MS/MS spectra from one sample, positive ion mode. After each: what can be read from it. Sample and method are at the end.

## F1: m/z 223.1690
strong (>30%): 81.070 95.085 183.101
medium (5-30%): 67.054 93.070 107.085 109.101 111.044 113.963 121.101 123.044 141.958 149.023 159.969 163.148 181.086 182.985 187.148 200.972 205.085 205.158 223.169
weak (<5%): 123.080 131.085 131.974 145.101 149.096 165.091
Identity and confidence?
Precursor loses 2 H2O to 187.148. Peaks explained: 109.101 C8H13+, 95.085 C7H11+, 81.070 C6H9+, 67.054 C5H7+. Composition C14H23O2+; not identified further. Observed at 6.4 min.

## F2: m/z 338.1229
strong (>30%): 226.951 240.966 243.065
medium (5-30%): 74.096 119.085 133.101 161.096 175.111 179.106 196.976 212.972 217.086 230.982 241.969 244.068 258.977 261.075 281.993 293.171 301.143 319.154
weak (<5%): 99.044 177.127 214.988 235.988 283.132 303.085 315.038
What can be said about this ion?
Ion C16H20NO7+, likely [M+NH4]+ of C16H16O7; structure open. Observed at 4.3 min.

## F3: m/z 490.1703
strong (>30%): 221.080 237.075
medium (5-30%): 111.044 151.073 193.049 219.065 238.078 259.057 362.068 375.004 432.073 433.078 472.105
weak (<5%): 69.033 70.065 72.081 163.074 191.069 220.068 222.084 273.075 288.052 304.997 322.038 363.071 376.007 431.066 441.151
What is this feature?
Main product ions: 237.075 C12H13O5+, 221.080 C12H13O4+, 219.065 C12H11O4+. Best ion formula, uncertain: C24H28NO10+. Observed at 3.4 min.

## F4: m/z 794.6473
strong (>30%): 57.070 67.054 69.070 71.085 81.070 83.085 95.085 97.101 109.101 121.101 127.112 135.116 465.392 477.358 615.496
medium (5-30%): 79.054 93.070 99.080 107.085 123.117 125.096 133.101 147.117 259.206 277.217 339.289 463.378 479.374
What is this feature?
Fragments with one fitting formula: 109.101 C8H13+, 95.085 C7H11+, 81.070 C6H9+, 67.054 C5H7+, 57.070 C4H9+. Formula: undetermined. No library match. Observed at 11.1 min.

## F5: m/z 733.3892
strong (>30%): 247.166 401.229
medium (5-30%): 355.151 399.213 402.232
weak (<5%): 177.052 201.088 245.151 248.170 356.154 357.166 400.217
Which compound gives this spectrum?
Candidate ion formulas, none certain: C41H58NaO10+ (96% of fragment height). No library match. Observed at 4.9 min.

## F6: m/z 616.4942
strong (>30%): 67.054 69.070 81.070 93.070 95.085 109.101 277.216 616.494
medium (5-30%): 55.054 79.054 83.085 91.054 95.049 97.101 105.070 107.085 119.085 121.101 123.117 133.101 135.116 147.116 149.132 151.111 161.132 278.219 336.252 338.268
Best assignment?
Peaks explained: 277.216 C18H29O2+, 95.085 C7H11+, 81.070 C6H9+. Best ion formula, uncertain: C38H66NO5+. Observed at 10.4 min.

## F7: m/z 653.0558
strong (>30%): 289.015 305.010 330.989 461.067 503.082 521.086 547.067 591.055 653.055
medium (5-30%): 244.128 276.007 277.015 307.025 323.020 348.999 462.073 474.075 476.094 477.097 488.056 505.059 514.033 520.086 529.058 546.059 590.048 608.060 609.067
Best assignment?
Precursor loses CO2 to 609.067. Formula: undetermined. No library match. Observed at 3.0 min.

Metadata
Sample origin: Alternaria
Acquired on: Q Exactive
Preparation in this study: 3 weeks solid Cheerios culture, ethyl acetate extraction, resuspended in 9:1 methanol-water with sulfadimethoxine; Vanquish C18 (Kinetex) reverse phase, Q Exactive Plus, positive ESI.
Time: 3 weeks
Method: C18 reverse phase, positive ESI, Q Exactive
Material: fungal culture extract
Extract: ethyl acetate
Project: Chemical and Genetic Fungal Diversity
Tags: LCMS, ALTERNARIA
